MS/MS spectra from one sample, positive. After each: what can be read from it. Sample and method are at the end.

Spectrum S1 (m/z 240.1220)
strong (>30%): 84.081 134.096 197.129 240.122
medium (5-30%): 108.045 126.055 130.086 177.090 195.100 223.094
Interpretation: C12H18NO4+; most likely C12H17NO4 as [M+H]+. No structure assigned. A better scan would help confirm this. Elutes at 1.5 min.
Peaks:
- m/z 84.081 C5H10N+ (loss of C7H8O4)
- m/z 108.045 C6H6NO+ (loss of C6H12O3)
- m/z 126.055 C6H8NO2+ (loss of C6H10O2)
- m/z 130.086 C6H12NO2+ (loss of C6H6O2)
- m/z 134.096 C9H12N+ (loss of C3H6O4)
- m/z 177.090 C11H13O2+ (loss of CH5NO2)
- m/z 240.122 C12H18NO4+ precursor

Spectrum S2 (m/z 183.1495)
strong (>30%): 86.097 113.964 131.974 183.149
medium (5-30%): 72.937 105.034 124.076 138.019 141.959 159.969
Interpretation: Ion formula probably C10H19N2O+. Another ion of the same compound would help confirm this. Elutes at 1.6 min.

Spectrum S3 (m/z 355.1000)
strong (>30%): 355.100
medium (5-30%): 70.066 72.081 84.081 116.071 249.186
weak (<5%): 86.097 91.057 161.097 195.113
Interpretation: By mass alone: 116.071 C5H10NO2+, 86.097 C5H12N+, 84.081 C5H10N+, 72.081 C4H10N+, 70.066 C4H8N+. Formula: undetermined. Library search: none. Elutes at 1.6 min.

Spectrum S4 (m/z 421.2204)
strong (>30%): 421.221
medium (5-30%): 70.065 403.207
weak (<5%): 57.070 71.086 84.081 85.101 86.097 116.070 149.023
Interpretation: By mass alone: 116.070 C5H10NO2+, 86.097 C5H12N+, 85.101 C6H13+, 84.081 C5H10N+, 71.086 C5H11+, 70.065 C4H8N+, 57.070 C4H9+. Ranked ion formulas (unconfirmed): C18H33N2O9+ 0.14. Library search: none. Elutes at 1.6 min.

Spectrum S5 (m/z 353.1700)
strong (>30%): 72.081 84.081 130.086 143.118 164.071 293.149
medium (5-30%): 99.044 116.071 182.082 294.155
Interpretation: Precursor loses C2H4O2 to 293.149. By mass alone: 116.071 C5H10NO2+, 84.081 C5H10N+, 72.081 C4H10N+. Ranked ion formulas (unconfirmed): C17H25N2O6+ 0.21. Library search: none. Elutes at 1.4 min.

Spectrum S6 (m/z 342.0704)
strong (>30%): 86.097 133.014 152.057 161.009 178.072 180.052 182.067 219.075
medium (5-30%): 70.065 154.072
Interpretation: By mass alone: 86.097 C5H12N+, 70.065 C4H8N+. Formula: undetermined. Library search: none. Elutes at 1.6 min.

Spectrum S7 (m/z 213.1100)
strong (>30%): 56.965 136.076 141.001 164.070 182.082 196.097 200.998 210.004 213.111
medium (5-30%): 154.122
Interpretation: Formula: undetermined. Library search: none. Elutes at 1.6 min.

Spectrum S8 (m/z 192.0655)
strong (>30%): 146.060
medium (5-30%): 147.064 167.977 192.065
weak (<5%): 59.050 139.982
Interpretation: C10H10NO3+; most likely C10H9NO3 as [M+H]+. No structure assigned. A better scan would help confirm this. Elutes at 1.5 min.
Peaks:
- m/z 146.060 C9H8NO+ (loss of CH2O2)
- m/z 192.065 C10H10NO3+ precursor

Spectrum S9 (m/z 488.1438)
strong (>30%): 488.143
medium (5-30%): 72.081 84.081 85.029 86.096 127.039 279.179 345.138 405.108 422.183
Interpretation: By mass alone: 127.039 C6H7O3+, 86.096 C5H12N+, 85.029 C4H5O2+, 84.081 C5H10N+, 72.081 C4H10N+. Ranked ion formulas (unconfirmed): C17H30NO13S+ 0.38; C20H31N3O5PS2+ 0.12. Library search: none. Elutes at 1.5 min.

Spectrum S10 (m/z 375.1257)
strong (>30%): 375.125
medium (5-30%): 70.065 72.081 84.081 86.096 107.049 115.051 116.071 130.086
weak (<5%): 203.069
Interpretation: By mass alone: 116.071 C5H10NO2+, 86.096 C5H12N+, 84.081 C5H10N+, 72.081 C4H10N+, 70.065 C4H8N+. Formula: undetermined. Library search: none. Elutes at 1.5 min.

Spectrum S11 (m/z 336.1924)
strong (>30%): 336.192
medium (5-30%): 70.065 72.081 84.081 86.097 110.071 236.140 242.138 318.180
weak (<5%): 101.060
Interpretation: Ion formula probably C17H26N3O4+. Elutes at 1.5 min.
Peaks:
- m/z 70.065 C4H8N+
- m/z 72.081 C4H10N+
- m/z 84.081 C5H10N+
- m/z 86.097 C5H12N+
- m/z 101.060 C5H9O2+
- m/z 110.071 C5H8N3+
- m/z 236.140 C12H18N3O2+ (loss of C5H8O2)
- m/z 242.138 C12H20NO4+ (loss of C5H6N2)
- m/z 318.180 C17H24N3O3+ (loss of H2O)
- m/z 336.192 C17H26N3O4+ precursor

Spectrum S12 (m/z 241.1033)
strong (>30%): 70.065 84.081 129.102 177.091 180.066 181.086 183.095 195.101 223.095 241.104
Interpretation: Formula: undetermined. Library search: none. Elutes at 1.6 min.

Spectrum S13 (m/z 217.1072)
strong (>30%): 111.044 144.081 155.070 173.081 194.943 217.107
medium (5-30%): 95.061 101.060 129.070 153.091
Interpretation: Ion formula probably C9H14N4NaO+. Elutes at 1.6 min.

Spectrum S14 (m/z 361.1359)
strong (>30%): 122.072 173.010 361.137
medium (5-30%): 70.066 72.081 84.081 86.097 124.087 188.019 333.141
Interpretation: Precursor loses CO to 333.141. By mass alone: 86.097 C5H12N+, 84.081 C5H10N+, 72.081 C4H10N+, 70.066 C4H8N+. Formula: undetermined. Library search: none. Elutes at 1.5 min.

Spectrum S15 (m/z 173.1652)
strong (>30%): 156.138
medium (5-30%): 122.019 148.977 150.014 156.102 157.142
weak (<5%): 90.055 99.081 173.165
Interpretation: C9H21N2O+; most likely C9H20N2O as [M+H]+. No structure assigned. Elutes at 1.5 min.
Peaks:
- m/z 99.081 C6H11O+ (loss of C3H10N2)
- m/z 156.138 C9H18NO+ (loss of NH3)
- m/z 173.165 C9H21N2O+ precursor
Structure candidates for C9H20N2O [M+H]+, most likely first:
- N-(3-aminopropyl)hexanamide, CCCCCC(=O)NCCCN (in silico): 13%
- N-(3-aminopropyl)-2,3-dimethylbutanamide, CC(C)C(C)C(=O)NCCCN: 5%
- N-(3-aminopropyl)-3-methylpentanamide, CCC(C)CC(=O)NCCCN: 3%
- something else: 79%

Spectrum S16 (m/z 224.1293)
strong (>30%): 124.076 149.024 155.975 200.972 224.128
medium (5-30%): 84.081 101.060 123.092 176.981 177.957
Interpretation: Ion formula probably C12H18NO3+. A better scan would help confirm this. Elutes at 1.4 min.

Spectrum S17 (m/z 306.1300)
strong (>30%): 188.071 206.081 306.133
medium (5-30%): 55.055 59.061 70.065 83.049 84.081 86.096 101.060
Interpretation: By mass alone: 86.096 C5H12N+, 84.081 C5H10N+, 70.065 C4H8N+, 59.061 C2H7N2+, 55.055 C4H7+. Formula: undetermined. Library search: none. Elutes at 1.4 min.

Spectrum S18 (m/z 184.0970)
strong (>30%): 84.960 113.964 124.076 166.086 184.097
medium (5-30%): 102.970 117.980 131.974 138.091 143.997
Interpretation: Ion formula C9H14NO3+; adduct and structure open. A better scan would help confirm this. Some main peaks are unassigned, so the spectrum may be mixed. Elutes at 1.5 min.

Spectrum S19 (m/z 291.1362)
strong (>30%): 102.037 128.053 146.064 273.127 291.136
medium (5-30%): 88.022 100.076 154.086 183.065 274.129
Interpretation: Precursor loses H2O to 273.127. Ranked ion formulas (unconfirmed): C12H23N2O4S+ 0.62. If right, neutral C12H22N2O4S, [M+H]+. Under C12H23N2O4S+: peaks explained: 273.127 C12H21N2O3S+, 183.065 C9H11O4+, 154.086 C8H12NO2+, 146.064 C6H12NOS+, 128.053 C6H10NS+, 102.037 C4H8NS+, 100.076 C5H10NO+, 88.022 C3H6NS+. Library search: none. Elutes at 1.4 min.

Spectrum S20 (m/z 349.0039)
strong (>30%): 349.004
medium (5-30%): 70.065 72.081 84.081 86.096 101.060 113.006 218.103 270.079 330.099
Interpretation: Ion formula probably C11H10N4NaO4S2+. Another ion of the same compound would help confirm this. Elutes at 1.6 min.

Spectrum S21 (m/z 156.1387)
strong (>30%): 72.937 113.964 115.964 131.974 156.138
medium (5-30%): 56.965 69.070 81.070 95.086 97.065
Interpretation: Ion formula probably C9H18NO+. Some main peaks are unassigned, so the spectrum may be mixed. Elutes at 1.5 min.

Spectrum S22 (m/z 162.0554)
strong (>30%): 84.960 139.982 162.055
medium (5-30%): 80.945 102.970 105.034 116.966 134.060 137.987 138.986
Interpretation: Likely magnesium adduct ion: MgC3H12N3OS+. Elutes at 1.6 min.

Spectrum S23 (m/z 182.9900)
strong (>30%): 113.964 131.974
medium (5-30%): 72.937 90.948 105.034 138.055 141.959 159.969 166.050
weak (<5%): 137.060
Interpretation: Likely inorganic or metal-containing ion. Elutes at 1.4 min.

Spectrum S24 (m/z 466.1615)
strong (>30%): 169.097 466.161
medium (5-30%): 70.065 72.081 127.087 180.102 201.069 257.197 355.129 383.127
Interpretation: Ranked ion formulas (unconfirmed): C24H24N3O7+ 0.56. If right, neutral C24H23N3O7, [M+H]+. Under C24H24N3O7+: peaks explained: 355.129 C19H19N2O5+, 201.069 C16H9+, 180.102 C10H14NO2+, 169.097 C8H13N2O2+, 127.087 C6H11N2O+, 72.081 C4H10N+, 70.065 C4H8N+. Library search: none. Elutes at 1.5 min.

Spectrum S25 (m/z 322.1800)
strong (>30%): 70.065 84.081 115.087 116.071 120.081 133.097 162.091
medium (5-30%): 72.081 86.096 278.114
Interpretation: By mass alone: 133.097 C5H13N2O2+, 120.081 C8H10N+, 116.071 C5H10NO2+, 115.087 C5H11N2O+, 86.096 C5H12N+, 84.081 C5H10N+, 72.081 C4H10N+, 70.065 C4H8N+. Ranked ion formulas (unconfirmed): C13H28N3O4S+ 0.21. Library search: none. Elutes at 1.6 min.

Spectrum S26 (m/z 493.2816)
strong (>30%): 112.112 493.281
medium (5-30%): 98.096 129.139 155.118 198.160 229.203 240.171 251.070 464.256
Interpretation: [M+H]+ of C28H36N4O4; a weak lead is O=C1C2c3cc(ccc3OC2c2ccc(O)cc2)C2CC(O)=NCCCN1CCCCNCCCN2 or something close to it. Class: 2-arylbenzofuran flavonoids. Elutes at 1.5 min.
Peaks:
- m/z 98.096 C6H12N+
- m/z 112.112 C7H14N+
- m/z 129.139 C7H17N2+
- m/z 155.118 C8H15N2O+
- m/z 198.160 C10H20N3O+
- m/z 229.203 C11H25N4O+
- m/z 240.171 C12H22N3O2+
- m/z 251.070 C16H11O3+
- m/z 464.256 C27H34N3O4+ (loss of CH3N)
- m/z 493.281 C28H37N4O4+ precursor
Structure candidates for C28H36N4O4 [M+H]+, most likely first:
- O=C1C2c3cc(ccc3OC2c2ccc(O)cc2)C2CC(O)=NCCCN1CCCCNCCCN2: 36%
- O=C1CC2NCCCNCCCCN(CCCN1)C(=O)C1c3c(cccc32)OC1c1ccc(O)cc1: 12%
- O=C1CC2NCCCNCCCCN(CCCN1)C(=O)C=Cc1ccc(O)c(c1)Oc1ccc2cc1: 9%
- O=C1CC2NCCCCNCCCN(CCCN1)C(=O)C1c3cc2ccc3OC1c1ccc(O)cc1: 6%
- something else: 37%

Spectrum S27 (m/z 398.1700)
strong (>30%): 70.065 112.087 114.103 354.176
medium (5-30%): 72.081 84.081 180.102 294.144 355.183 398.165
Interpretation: By mass alone: 84.081 C5H10N+, 72.081 C4H10N+, 70.065 C4H8N+. Formula: undetermined. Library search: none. Elutes at 1.5 min.

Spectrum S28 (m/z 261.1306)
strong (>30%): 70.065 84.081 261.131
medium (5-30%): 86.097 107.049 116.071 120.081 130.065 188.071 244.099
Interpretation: By mass alone: 120.081 C8H10N+, 116.071 C5H10NO2+, 86.097 C5H12N+, 84.081 C5H10N+, 70.065 C4H8N+. Formula: undetermined. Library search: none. Elutes at 1.6 min.

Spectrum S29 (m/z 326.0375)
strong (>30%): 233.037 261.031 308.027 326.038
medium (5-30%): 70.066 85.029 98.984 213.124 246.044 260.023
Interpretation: [M+H]+ of C11H11N5O3S2, probably Urothion, CSc1c(C(O)CO)sc2nc3nc(N)[nH]c(=O)c3nc12. Class: Pteridines and derivatives. Elutes at 1.5 min.
Peaks:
- m/z 70.066 C4H8N+
- m/z 85.029 C4H5O2+
- m/z 246.044 C10H8N5OS+ (loss of CH4O2S)
- m/z 260.023 C10H6N5O2S+ (loss of CH6OS)
- m/z 261.031 C10H7N5O2S+•
- m/z 308.027 C11H10N5O2S2+ (loss of H2O)
- m/z 326.038 C11H12N5O3S2+ precursor
Structure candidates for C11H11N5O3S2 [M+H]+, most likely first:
- Urothion, CSc1c(C(O)CO)sc2nc3nc(N)[nH]c(=O)c3nc12: 75%
- something else: 25%

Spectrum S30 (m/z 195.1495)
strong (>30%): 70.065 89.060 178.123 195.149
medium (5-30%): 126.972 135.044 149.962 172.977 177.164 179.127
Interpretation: Ion formula C11H19N2O+; adduct and structure open. A better scan would help confirm this. Elutes at 1.4 min.

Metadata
Organism: Rattus norvegicus
Instrument: Q Exactive
Material: feces
Project: ONR RatStudy
